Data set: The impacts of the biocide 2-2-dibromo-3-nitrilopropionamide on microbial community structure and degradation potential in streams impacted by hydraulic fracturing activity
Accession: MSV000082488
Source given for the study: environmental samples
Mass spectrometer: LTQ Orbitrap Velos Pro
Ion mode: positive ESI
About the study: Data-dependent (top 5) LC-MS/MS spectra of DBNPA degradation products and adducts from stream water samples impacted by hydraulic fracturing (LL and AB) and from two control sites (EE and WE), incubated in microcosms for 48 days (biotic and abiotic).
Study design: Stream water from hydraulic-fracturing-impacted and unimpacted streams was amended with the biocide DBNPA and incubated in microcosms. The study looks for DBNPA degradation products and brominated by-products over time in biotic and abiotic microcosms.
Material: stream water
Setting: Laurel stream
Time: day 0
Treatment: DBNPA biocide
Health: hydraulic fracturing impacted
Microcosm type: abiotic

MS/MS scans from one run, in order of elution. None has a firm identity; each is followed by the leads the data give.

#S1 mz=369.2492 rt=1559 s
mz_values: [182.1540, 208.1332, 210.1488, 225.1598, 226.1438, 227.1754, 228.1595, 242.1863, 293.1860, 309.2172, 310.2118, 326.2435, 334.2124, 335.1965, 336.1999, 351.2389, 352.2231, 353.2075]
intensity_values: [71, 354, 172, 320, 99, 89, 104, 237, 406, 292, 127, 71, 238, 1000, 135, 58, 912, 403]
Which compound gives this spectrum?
Ion C18H33N4O4+, likely [M+H]+ of C18H32N4O4; structure open. (p = 0.89).
Assigned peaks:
m/z 182.1540 C11H20NO+
m/z 208.1332 C12H18NO2+
m/z 210.1488 C12H20NO2+
m/z 225.1598 C12H21N2O2+
m/z 226.1438 C12H20NO3+
m/z 227.1754 C12H23N2O2+
m/z 228.1595 C12H22NO3+
m/z 242.1863 C12H24N3O2+
m/z 293.1860 C16H25N2O3+ loss of C2H8N2O
m/z 309.2172 C17H29N2O3+ loss of CH4N2O
m/z 310.2118 C16H28N3O3+ loss of C2H5NO
m/z 326.2435 C17H32N3O3+ loss of HNCO
m/z 334.2124 C18H28N3O3+ loss of H2O + NH3
m/z 351.2389 C18H31N4O3+ loss of H2O
m/z 352.2231 C18H30N3O4+ loss of NH3

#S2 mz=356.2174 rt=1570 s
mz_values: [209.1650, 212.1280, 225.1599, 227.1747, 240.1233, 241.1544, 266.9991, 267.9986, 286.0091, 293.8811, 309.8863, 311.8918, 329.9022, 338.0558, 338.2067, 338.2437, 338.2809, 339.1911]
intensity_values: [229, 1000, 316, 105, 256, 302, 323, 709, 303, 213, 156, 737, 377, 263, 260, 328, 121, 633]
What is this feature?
Best ion formula, uncertain: C17H30N3O5+. Some main peaks are unassigned, so the spectrum may be mixed.

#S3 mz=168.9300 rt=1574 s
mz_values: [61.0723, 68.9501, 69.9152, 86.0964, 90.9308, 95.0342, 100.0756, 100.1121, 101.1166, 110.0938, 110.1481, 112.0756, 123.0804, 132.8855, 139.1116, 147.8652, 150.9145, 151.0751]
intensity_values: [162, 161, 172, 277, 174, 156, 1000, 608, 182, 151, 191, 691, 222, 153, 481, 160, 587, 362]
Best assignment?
Formula: undetermined. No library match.
